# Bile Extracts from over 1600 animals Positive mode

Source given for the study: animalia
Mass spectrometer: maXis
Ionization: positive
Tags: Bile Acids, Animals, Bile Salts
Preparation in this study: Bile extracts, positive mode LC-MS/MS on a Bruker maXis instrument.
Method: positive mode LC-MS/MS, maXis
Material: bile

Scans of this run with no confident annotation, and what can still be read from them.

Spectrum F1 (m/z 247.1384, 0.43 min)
112.087,108 | 114.061,75 | 115.090,101 | 116.070,136 (C5H10NO2+) | 118.086,168 (C5H12NO2+) | 130.098,182 (C5H12N3O+) | 138.057,86 | 142.088,124 | 143.085,90 | 144.105,147 | 175.118,446 (C6H15N4O2+) | 184.109,85 | 187.108,130 (C8H15N2O3+) | 188.091,999 (C8H14NO4+) | 212.109,71 | 245.101,158 | 245.134,78 | 247.136,246
Result: Tentative composition C9H19N4O4+. This scan alone may not settle the call. Confidence 0.61.
Possible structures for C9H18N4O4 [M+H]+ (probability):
- Octopine, CC(NC(CCCNC(=N)N)C(=O)O)C(=O)O, p=12%
- 5-carbamimidamido-2-(2-carboxyethylamino)pentanoic acid, N=C(N)NCCCC(NCCC(=O)O)C(=O)O, p=5%
- none of these, p=83%

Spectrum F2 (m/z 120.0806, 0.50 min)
102.050,105 | 103.031,46 | 103.054,999 (C8H7+) | 104.057,163 | 118.067,76 | 120.081,213 (C8H10N+ (precursor))
Result: Tentative composition C8H10N+. This scan alone may not settle the call. Confidence 0.86.

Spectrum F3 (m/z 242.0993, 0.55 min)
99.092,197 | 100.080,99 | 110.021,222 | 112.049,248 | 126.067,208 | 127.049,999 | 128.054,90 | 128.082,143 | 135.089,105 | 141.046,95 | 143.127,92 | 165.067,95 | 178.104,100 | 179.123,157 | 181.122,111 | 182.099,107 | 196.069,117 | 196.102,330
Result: Tentative composition C9H17NNaO5+. This ion alone may not settle the call.

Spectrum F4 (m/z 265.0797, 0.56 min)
100.075,79 (C5H10NO+) | 103.055,81 (C8H7+) | 107.051,45 | 114.063,28 | 118.086,81 (C5H12NO2+) | 120.041,36 | 120.081,999 (C8H10N+) | 121.078,43 | 131.049,28 | 136.062,228 (C7H8N2O+•) | 137.045,95 | 146.102,37 | 152.056,57 | 166.054,28 | 166.083,208 (C7H13NNaO2+) | 167.093,78 | 203.073,31 | 249.087,27
Result: Tentative composition C10H14N2NaO5+. This ion alone may not settle the call. Confidence 0.72.

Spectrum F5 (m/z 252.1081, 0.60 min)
100.057,36 | 112.038,34 | 114.068,68 | 118.993,35 | 120.075,37 | 125.069,71 | 126.067,129 | 136.061,999 (C5H6N5+) | 137.045,521 (C5H5N4O+) | 138.049,74 | 140.071,67 (C7H10NO2+) | 167.123,193 | 181.096,120 (C9H13N2O2+) | 190.053,41 | 192.049,73 | 195.108,301 | 195.195,35 | 196.106,49 (C9H14N3O2+)
Result: [M+H]+ of C10H13N5O3; best candidate, uncertain: cordycepin, Nc1ncnc2c1ncn2C1OC(CO)CC1O. Confidence 0.56.
Possible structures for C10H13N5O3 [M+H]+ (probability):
- cordycepin, Nc1ncnc2c1ncn2C1OC(CO)CC1O, p=56%
- none of these, p=44%

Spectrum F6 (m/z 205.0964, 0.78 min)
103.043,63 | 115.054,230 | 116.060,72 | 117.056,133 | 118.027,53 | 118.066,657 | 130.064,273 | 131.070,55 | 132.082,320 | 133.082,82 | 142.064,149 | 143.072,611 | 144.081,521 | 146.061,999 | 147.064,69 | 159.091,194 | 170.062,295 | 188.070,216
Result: The ion is C11H13N2O2+. This scan alone may not settle the call.

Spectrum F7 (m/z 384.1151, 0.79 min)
136.062,134 | 137.043,51 (C4H9O5+) | 139.032,40 | 162.075,164 (C6H12NO4+) | 188.057,155 | 192.047,154 | 206.052,72 | 210.121,31 | 234.061,205 | 235.070,31 | 236.046,34 | 252.071,999 (C9H10N5O4+) | 253.078,132 | 254.070,44 | 280.014,44 | 280.072,355 | 281.076,80 | 339.144,95
Result: [M+H]+ of C14H17N5O8; best candidate, uncertain: S-N6-succinyladenosine, O=C(O)CC(Nc1ncnc2c1ncn2C1OC(CO)C(O)C1O)C(=O)O. Likely class: Purine nucleosides. Confidence 0.69.
Possible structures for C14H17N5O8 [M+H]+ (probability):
- S-N6-succinyladenosine, O=C(O)CC(Nc1ncnc2c1ncn2C1OC(CO)C(O)C1O)C(=O)O, p=69%
- none of these, p=31%

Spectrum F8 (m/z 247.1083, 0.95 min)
114.090,98 | 130.065,452 (C9H8N+) | 132.043,117 (C8H6NO+) | 136.065,244 | 140.107,116 | 142.035,114 (C5H6N2O3+•) | 142.060,89 | 144.061,150 | 154.070,87 | 158.060,999 (C10H8NO+) | 159.067,93 | 160.078,131 | 188.079,89 | 201.103,511 | 202.108,101 | 203.114,84 | 245.119,91 | 247.107,115 (C13H15N2O3+ (precursor))
Result: C13H15N2O3+; most likely C13H14N2O3 as [M+H]+. No structure assigned. Confidence 0.78.

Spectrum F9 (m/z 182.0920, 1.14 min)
95.058,376 | 96.959,37 | 100.079,47 | 102.943,40 | 104.053,52 | 108.041,52 | 109.076,999 (C6H9N2+) | 110.072,110 | 111.071,46 | 115.059,47 | 119.042,41 | 122.057,42 | 123.050,42 | 136.081,102 | 153.137,67 | 155.058,68 | 180.054,67 | 182.094,88 (C8H12N3O2+ (precursor))
Result: C8H12N3O2+; most likely C8H11N3O2 as [M+H]+. No structure assigned. Confidence 0.74.
Possible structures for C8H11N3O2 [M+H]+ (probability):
- Cn1cnc2c1CC(C(=O)O)NC2, p=8%
- 2-amino-6-propan-2-ylpyrimidine-4-carboxylic acid, CC(C)c1cc(C(=O)O)nc(N)n1, p=4%
- none of these, p=88%

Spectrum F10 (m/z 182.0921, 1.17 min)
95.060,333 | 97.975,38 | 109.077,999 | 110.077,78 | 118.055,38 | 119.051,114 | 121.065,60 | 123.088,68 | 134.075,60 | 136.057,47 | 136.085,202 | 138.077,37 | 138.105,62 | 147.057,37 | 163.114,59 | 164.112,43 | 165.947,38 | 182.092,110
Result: Tentative composition C8H12N3O2+. This scan alone may not settle the call.

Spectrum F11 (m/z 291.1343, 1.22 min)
154.041,60 | 184.092,64 | 186.068,63 | 186.089,76 (C12H12NO+) | 186.118,142 | 187.086,72 (C11H11N2O+) | 199.118,93 | 200.128,75 | 211.117,197 | 214.115,249 | 227.117,438 (C14H15N2O+) | 228.118,134 | 245.103,102 (C14H15NO3+•) | 245.128,276 (C14H17N2O2+) | 273.122,999 (C15H17N2O3+) | 274.125,190 | 275.141,84 | 289.121,73
Result: C15H19N2O4+; most likely C15H18N2O4 as [M+H]+. No structure assigned. Confidence 0.78.

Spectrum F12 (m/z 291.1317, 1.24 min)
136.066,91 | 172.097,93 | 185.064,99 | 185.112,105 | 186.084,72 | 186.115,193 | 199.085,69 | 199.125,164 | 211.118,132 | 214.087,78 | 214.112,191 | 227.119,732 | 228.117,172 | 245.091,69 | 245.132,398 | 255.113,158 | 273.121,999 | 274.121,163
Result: Tentative composition C15H19N2O4+. This scan alone may not settle the call.

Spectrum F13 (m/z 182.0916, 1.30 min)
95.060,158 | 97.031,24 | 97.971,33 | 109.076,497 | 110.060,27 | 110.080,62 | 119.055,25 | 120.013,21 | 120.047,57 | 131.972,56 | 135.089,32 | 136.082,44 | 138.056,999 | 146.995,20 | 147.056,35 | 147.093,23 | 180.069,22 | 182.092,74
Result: Tentative composition C8H12N3O2+. This scan alone may not settle the call.

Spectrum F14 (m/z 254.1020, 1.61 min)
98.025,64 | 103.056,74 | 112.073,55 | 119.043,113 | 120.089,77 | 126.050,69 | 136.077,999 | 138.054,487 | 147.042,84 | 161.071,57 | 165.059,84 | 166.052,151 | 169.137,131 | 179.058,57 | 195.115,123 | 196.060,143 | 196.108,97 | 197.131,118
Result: Tentative composition C12H16NO5+. This scan alone may not settle the call. Much of the strong signal is not assigned to this ion.

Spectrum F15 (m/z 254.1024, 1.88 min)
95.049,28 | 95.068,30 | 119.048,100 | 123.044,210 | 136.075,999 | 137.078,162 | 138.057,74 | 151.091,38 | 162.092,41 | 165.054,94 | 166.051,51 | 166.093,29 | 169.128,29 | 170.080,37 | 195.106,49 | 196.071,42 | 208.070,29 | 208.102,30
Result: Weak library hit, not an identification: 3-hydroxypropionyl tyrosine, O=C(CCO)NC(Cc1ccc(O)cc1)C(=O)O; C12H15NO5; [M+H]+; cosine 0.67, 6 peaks. Candidate ion formulas, none certain: C12H16NO5+ (49% of fragment height). Assuming C12H16NO5+: fragment formulas: 165.054 C9H9O3+, 136.075 C8H10NO+, 123.044 C7H7O2+, 119.048 C8H7O+.

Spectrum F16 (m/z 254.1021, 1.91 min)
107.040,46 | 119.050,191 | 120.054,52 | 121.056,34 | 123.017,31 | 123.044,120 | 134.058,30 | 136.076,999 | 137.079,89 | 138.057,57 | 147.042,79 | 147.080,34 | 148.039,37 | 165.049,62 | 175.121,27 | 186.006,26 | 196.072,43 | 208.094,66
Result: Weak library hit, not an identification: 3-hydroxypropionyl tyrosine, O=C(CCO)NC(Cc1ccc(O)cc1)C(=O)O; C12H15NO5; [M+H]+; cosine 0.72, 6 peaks. Low-mass fragments fit 136.076 C8H10NO+, 123.044 C7H7O2+.

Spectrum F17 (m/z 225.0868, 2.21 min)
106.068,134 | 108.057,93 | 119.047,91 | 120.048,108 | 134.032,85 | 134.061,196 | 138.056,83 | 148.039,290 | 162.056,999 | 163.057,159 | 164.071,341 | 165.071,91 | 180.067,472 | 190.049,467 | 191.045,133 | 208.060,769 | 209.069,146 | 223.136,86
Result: Tentative composition C10H13N2O4+. This scan alone may not settle the call.

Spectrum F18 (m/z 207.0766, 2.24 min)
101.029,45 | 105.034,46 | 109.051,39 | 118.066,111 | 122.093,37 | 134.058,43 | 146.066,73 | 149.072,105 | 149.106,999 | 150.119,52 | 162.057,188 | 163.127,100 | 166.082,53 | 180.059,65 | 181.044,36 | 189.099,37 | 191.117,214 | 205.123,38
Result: Tentative composition C10H11N2O3+. This ion alone may not settle the call. Much of the strong signal is not assigned to this ion.

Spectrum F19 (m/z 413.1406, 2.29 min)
120.067,75 | 120.084,55 | 134.061,57 | 136.062,999 (C5H6N5+ protonated adenine) | 137.053,93 | 162.039,474 | 163.048,67 | 166.054,59 | 189.059,50 | 189.095,47 | 237.059,60 | 240.154,59 | 242.092,66 (C13H12N3O2+) | 263.073,57 | 281.063,70 | 281.099,273 (C10H13N6O4+ from *n1cnc2c(NC(=O)NC(C(=O)O)C(C)O)ncnc21) | 295.144,49 | 297.078,51 (C6H13N6O8+)
Result: Likely N6-Threonylcarbamoyladenosine, CC(O)C(NC(=O)Nc1ncnc2c1ncn2C1OC(CO)C(O)C1O)C(=O)O (C15H20N6O8, [M+H]+). Likely class: Purine nucleosides. Confidence 0.72.
Possible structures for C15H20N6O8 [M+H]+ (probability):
- N6-Threonylcarbamoyladenosine, CC(O)C(NC(=O)Nc1ncnc2c1ncn2C1OC(CO)C(O)C1O)C(=O)O, p=72%
- none of these, p=28%

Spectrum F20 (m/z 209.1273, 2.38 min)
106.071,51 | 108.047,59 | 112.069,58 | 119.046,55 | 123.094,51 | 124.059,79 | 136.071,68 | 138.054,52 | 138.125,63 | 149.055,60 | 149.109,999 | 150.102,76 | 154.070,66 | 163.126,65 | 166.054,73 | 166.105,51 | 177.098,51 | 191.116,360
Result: Tentative composition C11H17N2O2+. Much of the strong signal is not assigned to this ion.

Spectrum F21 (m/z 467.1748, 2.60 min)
110.073,14 | 176.076,10 | 207.053,11 | 263.065,12 | 286.099,32 | 296.120,10 | 301.070,19 | 314.125,10 | 342.164,156 | 343.163,36 | 360.169,999 (C19H23FN3O3+) | 361.106,24 | 361.173,194 | 362.151,14 | 362.179,39 | 449.162,13
Result: C21H28FN4O5S+; most likely C21H27FN4O5S as [M+H]+. No structure assigned. Confidence 0.75.
Possible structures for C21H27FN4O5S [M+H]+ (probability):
- CCN1CCN(c2cc3c(cc2F)c(=O)c(C(=O)NCCS(=O)(=O)O)cn3C2CC2)CC1 (in silico), p=17%
- none of these, p=83%

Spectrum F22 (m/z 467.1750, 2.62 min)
286.098,26 | 289.096,19 | 300.115,12 | 341.176,17 | 342.158,188 (C19H21FN3O2+) | 343.164,42 | 360.076,25 | 360.169,999 (C19H23FN3O3+) | 361.094,15 | 361.174,223 | 362.171,22 | 449.159,17 | 467.176,74 (C21H28FN4O5S+ (precursor))
Result: C21H28FN4O5S+; most likely C21H27FN4O5S as [M+H]+. No structure assigned. Confidence 0.75.
Possible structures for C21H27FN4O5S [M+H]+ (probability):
- CCN1CCN(c2cc3c(cc2F)c(=O)c(C(=O)NCCS(=O)(=O)O)cn3C2CC2)CC1 (in silico), p=17%
- none of these, p=83%

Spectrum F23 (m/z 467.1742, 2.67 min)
286.098,44 | 342.160,186 | 343.162,37 | 360.169,999 (C19H23FN3O3+) | 361.172,235 | 362.173,22 | 449.165,19 | 467.174,78 (C21H28FN4O5S+ (precursor))
Result: C21H28FN4O5S+; most likely C21H27FN4O5S as [M+H]+. No structure assigned. Confidence 0.75.
Possible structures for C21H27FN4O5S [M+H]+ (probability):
- CCN1CCN(c2cc3c(cc2F)c(=O)c(C(=O)NCCS(=O)(=O)O)cn3C2CC2)CC1 (in silico), p=17%
- none of these, p=83%

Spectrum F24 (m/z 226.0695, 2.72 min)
106.065,168 (C7H8N+) | 107.055,61 | 120.046,101 | 124.078,53 | 134.059,317 (C8H8NO+) | 148.038,105 (C8H6NO2+) | 148.065,64 | 162.056,999 | 163.057,130 | 164.075,77 | 165.061,52 | 166.056,45 | 167.053,43 | 180.066,696 (C9H10NO3+) | 181.065,127 | 190.053,170 | 208.060,442 (C10H10NO4+) | 209.059,120
Result: C10H12NO5+; most likely C10H11NO5 as [M+H]+. No structure assigned. This scan alone may not settle the call. Confidence 0.81.

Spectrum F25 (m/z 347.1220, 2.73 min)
138.055,323 (C7H8NO2+) | 164.068,268 | 166.052,325 (C11H6N2+•) | 198.092,404 (C13H12NO+) | 208.061,517 (C10H10NO4+) | 226.086,999 (C14H12NO2+) | 227.082,315 (C13H11N2O2+) | 240.094,385 | 241.096,975 (C14H13N2O2+) | 242.092,296 (C15H14O3+•) | 256.095,376 (C15H14NO3+) | 268.090,284 | 269.089,351 (C15H13N2O3+) | 283.105,347 (C16H15N2O3+) | 284.090,315 (C16H14NO4+) | 287.102,578 (C15H15N2O4+) | 301.115,487 (C16H17N2O4+) | 347.123,309 (C17H19N2O6+ (precursor))
Result: C17H19N2O6+; most likely C17H18N2O6 as [M+H]+. No structure assigned. Confidence 0.75.
